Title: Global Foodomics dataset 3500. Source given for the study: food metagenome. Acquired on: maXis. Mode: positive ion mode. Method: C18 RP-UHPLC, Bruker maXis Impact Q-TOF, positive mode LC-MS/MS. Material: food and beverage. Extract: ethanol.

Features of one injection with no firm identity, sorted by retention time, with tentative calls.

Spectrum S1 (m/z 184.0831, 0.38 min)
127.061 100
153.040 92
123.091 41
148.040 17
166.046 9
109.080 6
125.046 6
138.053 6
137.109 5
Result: Ion formula probably C6H10N5O2+. Another ion of the same compound would help confirm this.
Annotated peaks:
m/z 153.040 C5H5N4O2+
m/z 127.061 C4H7N4O+
m/z 125.046 C4H5N4O+

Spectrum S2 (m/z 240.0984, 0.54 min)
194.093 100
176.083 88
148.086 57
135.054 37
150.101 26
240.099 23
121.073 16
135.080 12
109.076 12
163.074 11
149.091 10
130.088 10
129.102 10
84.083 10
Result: Ion formula probably C10H14N3O4+. Another ion of the same compound would help confirm this.
Annotated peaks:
m/z 240.099 C10H14N3O4+ precursor
m/z 194.093 C9H12N3O2+
m/z 176.083 C9H10N3O+
m/z 109.076 C6H9N2+

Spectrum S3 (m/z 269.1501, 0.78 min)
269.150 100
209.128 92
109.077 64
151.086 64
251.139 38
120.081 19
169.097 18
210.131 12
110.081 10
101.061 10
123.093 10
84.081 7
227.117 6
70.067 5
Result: Ion formula probably C13H21N2O4+. Another ion of the same compound would help confirm this.

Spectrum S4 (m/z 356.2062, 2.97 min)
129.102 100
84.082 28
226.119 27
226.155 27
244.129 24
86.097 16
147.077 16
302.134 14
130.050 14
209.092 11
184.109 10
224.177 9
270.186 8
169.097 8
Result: Low-mass fragments fit 147.077 C5H11N2O3+, 130.050 C5H8NO3+, 86.097 C5H12N+. Possible markers: 86.097 (leucine or isoleucine immonium).

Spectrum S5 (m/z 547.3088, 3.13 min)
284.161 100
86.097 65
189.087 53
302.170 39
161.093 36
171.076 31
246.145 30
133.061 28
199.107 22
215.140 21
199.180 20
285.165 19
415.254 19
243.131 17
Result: C23H43N6O9+; most likely C23H42N6O9 as [M+H]+. No structure assigned.
Annotated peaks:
m/z 415.254 C14H35N6O8+
m/z 302.170 C11H22N6O4+•
m/z 246.145 C10H20N3O4+
m/z 243.131 C6H19N4O6+
m/z 215.140 C10H19N2O3+
m/z 199.107 C7H13N5O2+•
m/z 171.076 C7H11N2O3+
m/z 161.093 C6H13N2O3+
m/z 133.061 C4H9N2O3+
m/z 86.097 C5H12N+

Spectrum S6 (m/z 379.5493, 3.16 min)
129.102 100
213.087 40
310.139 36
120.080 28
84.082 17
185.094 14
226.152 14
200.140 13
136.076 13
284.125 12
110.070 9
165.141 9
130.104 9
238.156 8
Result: Low-mass fragments fit 136.076 C8H10NO+.

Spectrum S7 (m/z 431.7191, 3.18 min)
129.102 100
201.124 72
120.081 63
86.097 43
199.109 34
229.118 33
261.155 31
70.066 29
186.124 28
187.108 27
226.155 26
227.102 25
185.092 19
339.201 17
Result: Low-mass fragments fit 120.081 C8H10N+, 86.097 C5H12N+. Possible markers: 120.081 (phenylalanine immonium), 86.097 (leucine or isoleucine immonium).

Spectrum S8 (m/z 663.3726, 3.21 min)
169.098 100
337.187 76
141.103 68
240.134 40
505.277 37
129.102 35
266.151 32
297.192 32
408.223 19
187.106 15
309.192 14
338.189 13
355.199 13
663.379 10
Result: Low-mass fragments fit 169.098 C8H13N2O2+, 141.103 C7H13N2O+.

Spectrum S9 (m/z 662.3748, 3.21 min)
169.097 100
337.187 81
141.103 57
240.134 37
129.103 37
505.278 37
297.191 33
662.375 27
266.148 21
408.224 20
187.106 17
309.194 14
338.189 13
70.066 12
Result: Low-mass fragments fit 141.103 C7H13N2O+, 129.103 C6H13N2O+.

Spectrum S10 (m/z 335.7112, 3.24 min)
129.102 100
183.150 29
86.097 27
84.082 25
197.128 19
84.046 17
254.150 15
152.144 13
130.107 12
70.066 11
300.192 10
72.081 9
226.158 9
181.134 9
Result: Low-mass fragments fit 86.097 C5H12N+, 72.081 C4H10N+. Possible markers: 86.097 (leucine or isoleucine immonium).

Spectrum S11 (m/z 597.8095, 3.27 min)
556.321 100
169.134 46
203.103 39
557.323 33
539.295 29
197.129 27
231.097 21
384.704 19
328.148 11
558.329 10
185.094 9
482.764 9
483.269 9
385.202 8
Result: Unknown.

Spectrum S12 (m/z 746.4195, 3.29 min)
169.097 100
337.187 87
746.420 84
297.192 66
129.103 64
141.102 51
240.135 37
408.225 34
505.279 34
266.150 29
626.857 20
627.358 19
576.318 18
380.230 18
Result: Low-mass fragments fit 129.103 C6H13N2O+.

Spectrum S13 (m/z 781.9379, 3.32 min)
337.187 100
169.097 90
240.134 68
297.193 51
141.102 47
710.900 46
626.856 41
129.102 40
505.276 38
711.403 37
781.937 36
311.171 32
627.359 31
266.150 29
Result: Unknown.

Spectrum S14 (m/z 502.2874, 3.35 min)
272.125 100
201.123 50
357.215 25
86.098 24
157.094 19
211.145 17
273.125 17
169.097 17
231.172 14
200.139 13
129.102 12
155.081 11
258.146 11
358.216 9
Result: C22H40N5O8+; most likely C22H39N5O8 as [M+H]+. No structure assigned. A better scan would help confirm this.
Annotated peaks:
m/z 357.215 C16H29N4O5+
m/z 272.125 C11H18N3O5+
m/z 258.146 C11H20N3O4+
m/z 231.172 C11H23N2O3+
m/z 211.145 C11H19N2O2+
m/z 201.123 C9H17N2O3+
m/z 169.097 C8H13N2O2+
m/z 155.081 C7H11N2O2+
m/z 129.102 C6H13N2O+
m/z 86.098 C5H12N+

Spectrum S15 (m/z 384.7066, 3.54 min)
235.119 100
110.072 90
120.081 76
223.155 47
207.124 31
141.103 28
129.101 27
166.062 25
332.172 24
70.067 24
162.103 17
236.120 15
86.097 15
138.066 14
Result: Low-mass fragments fit 162.103 C9H12N3+, 141.103 C7H13N2O+, 120.081 C8H10N+, 110.072 C5H8N3+, 86.097 C5H12N+. Possible markers: 120.081 (phenylalanine immonium), 110.072 (histidine immonium).

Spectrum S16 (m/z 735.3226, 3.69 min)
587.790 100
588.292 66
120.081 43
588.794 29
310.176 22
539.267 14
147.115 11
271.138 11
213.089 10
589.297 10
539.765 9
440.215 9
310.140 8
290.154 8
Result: C30H51N6O13S+; most likely C30H50N6O13S as [M+H]+. No structure assigned. A better scan would help confirm this.
Annotated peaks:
m/z 120.081 C8H10N+

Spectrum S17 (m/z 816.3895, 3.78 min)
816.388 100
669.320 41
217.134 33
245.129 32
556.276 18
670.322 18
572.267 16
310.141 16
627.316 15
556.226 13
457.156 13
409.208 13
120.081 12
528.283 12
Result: Low-mass fragments fit 120.081 C8H10N+. Possible markers: 120.081 (phenylalanine immonium).

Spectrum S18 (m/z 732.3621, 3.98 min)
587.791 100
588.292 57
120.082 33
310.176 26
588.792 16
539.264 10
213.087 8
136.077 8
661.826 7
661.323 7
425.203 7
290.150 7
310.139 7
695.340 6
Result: Low-mass fragments fit 136.077 C8H10NO+, 120.082 C8H10N+. Possible markers: 120.082 (phenylalanine immonium).

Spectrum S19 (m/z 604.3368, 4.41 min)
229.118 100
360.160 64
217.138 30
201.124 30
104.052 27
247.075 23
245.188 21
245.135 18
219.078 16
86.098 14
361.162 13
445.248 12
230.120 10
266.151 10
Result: C27H50N5O8S+; most likely C27H49N5O8S as [M+H]+. No structure assigned.
Annotated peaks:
m/z 445.248 C20H37N4O5S+
m/z 360.160 C15H26N3O5S+
m/z 266.151 C13H20N3O3+
m/z 245.188 C12H25N2O3+
m/z 229.118 C10H17N2O4+
m/z 219.078 C11H11N2O3+
m/z 217.138 C10H21N2OS+
m/z 201.124 C9H17N2O3+
m/z 104.052 C4H10NS+

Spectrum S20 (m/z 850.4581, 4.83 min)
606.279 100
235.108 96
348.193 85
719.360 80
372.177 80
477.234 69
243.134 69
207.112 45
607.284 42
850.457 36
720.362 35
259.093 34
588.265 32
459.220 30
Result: Unknown.

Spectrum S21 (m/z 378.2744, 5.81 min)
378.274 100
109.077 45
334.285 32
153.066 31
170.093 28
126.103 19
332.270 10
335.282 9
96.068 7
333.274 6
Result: Mass differences fit CO2 to 334.285, CH2O2 to 332.270. Low-mass fragments fit 170.093 C7H12N3O2+, 153.066 C7H9N2O2+, 126.103 C6H12N3+, 109.077 C6H9N2+.

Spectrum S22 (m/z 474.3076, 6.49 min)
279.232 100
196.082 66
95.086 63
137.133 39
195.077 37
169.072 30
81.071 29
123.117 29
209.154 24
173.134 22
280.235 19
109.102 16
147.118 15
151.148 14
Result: Ion formula probably C24H44NO8+. The call may need more than this one scan.
Annotated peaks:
m/z 279.232 C18H31O2+
m/z 209.154 C13H21O2+
m/z 196.082 C6H14NO6+
m/z 173.134 C13H17+
m/z 169.072 C5H13O6+
m/z 151.148 C11H19+
m/z 147.118 C11H15+
m/z 137.133 C10H17+
m/z 123.117 C9H15+
m/z 109.102 C8H13+
m/z 95.086 C7H11+
m/z 81.071 C6H9+

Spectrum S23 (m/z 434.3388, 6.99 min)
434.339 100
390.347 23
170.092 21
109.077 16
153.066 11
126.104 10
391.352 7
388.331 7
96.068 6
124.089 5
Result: C25H44N3O3+; most likely C25H43N3O3 as [M+H]+. No structure assigned.

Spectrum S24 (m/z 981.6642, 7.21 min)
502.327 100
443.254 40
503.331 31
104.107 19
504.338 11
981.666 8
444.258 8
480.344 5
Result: Likely the lipid LPC O-16:1 (C24H50NO6P, [2M+Na]+). Another ion of the same compound would help confirm this.
Annotated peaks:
m/z 981.666 C48H100N2NaO12P2+ precursor
m/z 104.107 C5H14NO+

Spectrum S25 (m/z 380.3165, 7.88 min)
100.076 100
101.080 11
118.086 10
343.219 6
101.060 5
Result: Likely the lipid FA 18:2 amide of valine (C23H41NO3, [M+H]+).
Annotated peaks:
m/z 118.086 C5H12NO2+
m/z 101.060 C5H9O2+
m/z 100.076 C5H10NO+

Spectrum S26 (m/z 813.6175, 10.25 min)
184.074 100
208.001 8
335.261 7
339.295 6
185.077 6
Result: Likely the lipid PC 38:3 (C46H86NO8P, [M+H]+). What was isolated is the M+1 isotope of that ion.

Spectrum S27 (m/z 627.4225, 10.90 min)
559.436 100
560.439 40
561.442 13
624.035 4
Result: Ion formula probably C36H60NaO7+. A better scan would help confirm this.
